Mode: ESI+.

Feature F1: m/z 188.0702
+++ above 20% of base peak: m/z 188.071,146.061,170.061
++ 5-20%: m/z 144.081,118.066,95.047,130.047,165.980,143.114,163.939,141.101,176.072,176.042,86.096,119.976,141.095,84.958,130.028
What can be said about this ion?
Best ion formula, uncertain: C11H10NO2+. It comes off at 0.8 min.

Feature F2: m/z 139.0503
+++ above 20% of base peak: m/z 139.050 [C6H7N2O2+ (precursor)],121.040 [C6H5N2O+ (loss of H2O)]
++ 5-20%: m/z 116.965,93.046 [C5H5N2+ (loss of CH2O2)],131.037,114.975,98.028,118.039,129.037,126.983,80.944,121.971,98.957,95.061 [C5H7N2+ (loss of CO2)],97.991
+ below 5%: m/z 121.073,120.980,86.017
Annotation?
C6H7N2O2+; most likely C6H6N2O2 as [M+H]+. No structure assigned. Confidence 0.88. It comes off at 0.8 min.
Ranked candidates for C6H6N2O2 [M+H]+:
Urocanic acid, O=C(O)C=Cc1cnc[nH]1: 44%
2-aminonicotinic acid, Nc1ncccc1C(=O)O: 6%
4-aminonicotinic acid, Nc1ccncc1C(=O)O: 6%
not listed: 44%

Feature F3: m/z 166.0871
+++ above 20% of base peak: m/z 120.081 [C8H10N+ (loss of CH2O2)],166.087 [C9H12NO2+ (precursor)]
++ 5-20%: m/z 121.084,103.053 [C8H7+ (loss of CH5NO2)],149.058
+ below 5%: m/z 131.050,125.985,145.018,156.043,131.071,145.055,114.043,155.058,93.069,108.052,152.038,143.997,131.839
Identity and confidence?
C9H12NO2+; most likely C9H11NO2 as [M+H]+. No structure assigned. This scan alone may not settle the call. Confidence 0.84. It comes off at 0.8 min.
Ranked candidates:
Cinnamic acid, O=C(O)C=Cc1ccccc1 as [M+NH4]+: 7%
Phenylalanine, NC(Cc1ccccc1)C(=O)O as [M+H]+: 6%
not listed: 87%

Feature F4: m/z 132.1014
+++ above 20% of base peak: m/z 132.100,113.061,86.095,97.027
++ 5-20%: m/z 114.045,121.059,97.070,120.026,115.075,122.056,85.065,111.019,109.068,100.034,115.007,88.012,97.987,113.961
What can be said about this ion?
Precursor loses NH3 to 115.075, CH2O2 to 86.095. Small ions: 86.095 C5H12N+. It comes off at 0.9 min.

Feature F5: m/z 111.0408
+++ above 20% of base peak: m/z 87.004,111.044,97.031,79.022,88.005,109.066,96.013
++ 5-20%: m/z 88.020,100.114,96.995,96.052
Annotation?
No confident match or formula. It comes off at 1.2 min.

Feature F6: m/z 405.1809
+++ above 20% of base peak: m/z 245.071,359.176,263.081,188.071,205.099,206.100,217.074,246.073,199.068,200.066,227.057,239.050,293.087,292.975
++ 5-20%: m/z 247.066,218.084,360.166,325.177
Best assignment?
Candidate ion formulas, none certain: C16H29N4O6S+ (88% of fragment height). Precursor loses CH2O2 to 359.176. It comes off at 1.6 min.

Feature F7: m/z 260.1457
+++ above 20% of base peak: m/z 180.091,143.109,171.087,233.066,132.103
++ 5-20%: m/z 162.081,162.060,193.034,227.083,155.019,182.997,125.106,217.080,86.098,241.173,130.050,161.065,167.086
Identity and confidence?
Small ions: 86.098 C5H12N+. It comes off at 1.7 min.

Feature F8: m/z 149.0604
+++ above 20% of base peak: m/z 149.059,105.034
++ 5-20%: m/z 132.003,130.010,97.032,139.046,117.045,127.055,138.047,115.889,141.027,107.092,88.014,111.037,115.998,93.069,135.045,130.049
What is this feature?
Best ion formula, uncertain: C9H9O2+. Much of the strong signal is not assigned to this ion. It comes off at 2.0 min.

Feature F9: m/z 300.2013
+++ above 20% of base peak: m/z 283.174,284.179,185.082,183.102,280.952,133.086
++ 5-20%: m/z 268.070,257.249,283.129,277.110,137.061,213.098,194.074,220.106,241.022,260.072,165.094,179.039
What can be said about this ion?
Best ion formula, uncertain: C12H30NO7+. This scan alone may not settle the call. Much of the strong signal is not assigned to this ion. It comes off at 2.2 min.

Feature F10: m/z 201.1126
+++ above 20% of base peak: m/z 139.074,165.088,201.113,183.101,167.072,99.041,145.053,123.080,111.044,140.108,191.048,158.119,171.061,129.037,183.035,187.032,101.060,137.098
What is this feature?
Best ion formula, uncertain: C10H17O4+. Much of the strong signal is not assigned to this ion. It comes off at 2.2 min.

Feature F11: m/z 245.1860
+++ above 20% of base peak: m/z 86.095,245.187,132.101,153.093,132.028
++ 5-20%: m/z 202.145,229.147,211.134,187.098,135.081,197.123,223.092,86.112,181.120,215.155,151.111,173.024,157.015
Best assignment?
Best ion formula, uncertain: C12H25N2O3+. Much of the strong signal is not assigned to this ion. It comes off at 2.3 min.

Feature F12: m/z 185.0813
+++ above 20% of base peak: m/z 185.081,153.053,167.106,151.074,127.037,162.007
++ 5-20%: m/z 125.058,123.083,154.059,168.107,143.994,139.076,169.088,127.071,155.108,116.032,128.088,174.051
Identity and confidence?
Ion formula C9H13O4+; adduct and structure open. This scan alone may not settle the call. Much of the strong signal is not assigned to this ion. It comes off at 2.3 min.

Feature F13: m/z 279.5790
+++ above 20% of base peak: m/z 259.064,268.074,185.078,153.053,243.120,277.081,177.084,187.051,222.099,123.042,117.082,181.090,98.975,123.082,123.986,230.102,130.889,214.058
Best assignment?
Unassigned. It comes off at 2.4 min.

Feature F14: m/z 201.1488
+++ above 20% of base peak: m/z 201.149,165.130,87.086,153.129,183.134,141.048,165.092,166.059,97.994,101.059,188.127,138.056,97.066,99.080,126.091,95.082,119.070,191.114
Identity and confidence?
Best ion formula, uncertain: C11H21O3+. Much of the strong signal is not assigned to this ion. It comes off at 2.4 min.

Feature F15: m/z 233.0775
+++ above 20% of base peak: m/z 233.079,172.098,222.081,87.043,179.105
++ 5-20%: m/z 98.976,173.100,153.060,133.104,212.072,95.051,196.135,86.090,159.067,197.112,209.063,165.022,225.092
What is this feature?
Best ion formula, uncertain: C11H14NaO4+. Another ion of the same compound would help confirm this. Much of the strong signal is not assigned to this ion. It comes off at 2.5 min.

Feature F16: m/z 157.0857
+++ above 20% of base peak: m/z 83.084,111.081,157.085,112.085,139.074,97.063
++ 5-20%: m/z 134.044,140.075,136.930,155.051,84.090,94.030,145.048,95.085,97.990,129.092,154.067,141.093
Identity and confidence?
Best ion formula, uncertain: C8H13O3+. Much of the strong signal is not assigned to this ion. It comes off at 2.7 min.

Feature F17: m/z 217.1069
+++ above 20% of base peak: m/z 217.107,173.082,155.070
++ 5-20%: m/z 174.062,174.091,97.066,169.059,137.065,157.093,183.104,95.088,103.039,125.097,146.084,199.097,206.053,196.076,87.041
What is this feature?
Candidate ion formulas, none certain: C10H17O5+ (40% of fragment height). Top candidate: [M+H]+ of C10H16O5. Under C10H17O5+: assigned ions: 199.097 C10H15O4+, 173.082 C8H13O4+, 155.070 C8H11O3+, 125.097 C8H13O+, 103.039 C4H7O3+, 97.066 C6H9O+. Precursor loses H2O to 199.097. It comes off at 2.8 min.

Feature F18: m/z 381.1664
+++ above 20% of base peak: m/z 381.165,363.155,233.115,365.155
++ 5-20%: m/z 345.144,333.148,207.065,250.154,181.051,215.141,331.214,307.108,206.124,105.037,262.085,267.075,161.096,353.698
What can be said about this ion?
Precursor loses H2O to 363.155, 2 H2O to 345.144. It comes off at 2.9 min.

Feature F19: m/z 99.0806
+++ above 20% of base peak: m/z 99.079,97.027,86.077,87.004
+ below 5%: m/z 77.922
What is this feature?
Best ion formula, uncertain: C6H11O+. May be an in-source fragment. It comes off at 3.5 min.

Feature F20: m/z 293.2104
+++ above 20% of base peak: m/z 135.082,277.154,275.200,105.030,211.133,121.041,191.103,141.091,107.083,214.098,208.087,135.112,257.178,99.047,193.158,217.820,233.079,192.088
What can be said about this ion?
Best ion formula, uncertain: C18H29O3+. This scan alone may not settle the call. Much of the strong signal is not assigned to this ion. It comes off at 3.5 min.

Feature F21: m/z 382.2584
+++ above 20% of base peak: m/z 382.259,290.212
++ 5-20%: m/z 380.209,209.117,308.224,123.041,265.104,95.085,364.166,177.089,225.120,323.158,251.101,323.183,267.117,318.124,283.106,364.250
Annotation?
Best ion formula, uncertain: C21H36NO5+. It comes off at 3.7 min.

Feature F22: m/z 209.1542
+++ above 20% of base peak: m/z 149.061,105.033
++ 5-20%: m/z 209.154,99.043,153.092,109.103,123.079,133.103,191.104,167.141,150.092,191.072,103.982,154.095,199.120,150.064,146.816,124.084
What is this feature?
Best ion formula, uncertain: C13H21O2+. It comes off at 3.7 min.

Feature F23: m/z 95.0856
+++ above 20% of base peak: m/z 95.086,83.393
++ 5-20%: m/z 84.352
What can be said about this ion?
Best ion formula, uncertain: C7H11+. Another ion of the same compound would help confirm this. It comes off at 3.7 min.

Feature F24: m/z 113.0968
+++ above 20% of base peak: m/z 95.086 [C7H11+ (loss of H2O)],113.097 [C7H13O+ (precursor)],99.013,93.015,85.103 [C6H13+ (loss of CO)],96.046
Annotation?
C7H13O+; most likely C7H12O as [M+H]+. No structure assigned. Confidence 0.81. It comes off at 3.7 min.
Ranked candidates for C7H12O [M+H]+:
5-Methyl-5-hexen-2-one, C=C(C)CCC(C)=O: 25%
2-methylcyclohexanone, CC1CCCCC1=O: 19%
2,2-dimethyl-5-methylideneoxolane, C=C1CCC(C)(C)O1: 5%
not listed: 51%

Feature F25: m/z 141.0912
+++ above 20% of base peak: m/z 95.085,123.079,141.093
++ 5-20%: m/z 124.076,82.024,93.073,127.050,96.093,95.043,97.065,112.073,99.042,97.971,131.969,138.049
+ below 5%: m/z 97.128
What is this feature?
Candidate ion formulas, none certain: C8H13O2+ (41% of fragment height). Under C8H13O2+: fragments: 123.079 C8H11O+, 97.065 C6H9O+, 95.085 C7H11+. Precursor loses CH2O2 to 95.085. It comes off at 3.7 min.

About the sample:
Species: Homo sapiens
Acquired on: maXis (Bruker Daltonics maXis series)
Study design: Human stool samples were profiled to compare high and low biomass swab and extraction approaches by LC-MS/MS. Runs include a dilution series of a stool sample and plate-based swab extractions.
Preparation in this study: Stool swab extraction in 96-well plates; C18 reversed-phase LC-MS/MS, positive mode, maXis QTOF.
This injection: material: human stool
Dataset: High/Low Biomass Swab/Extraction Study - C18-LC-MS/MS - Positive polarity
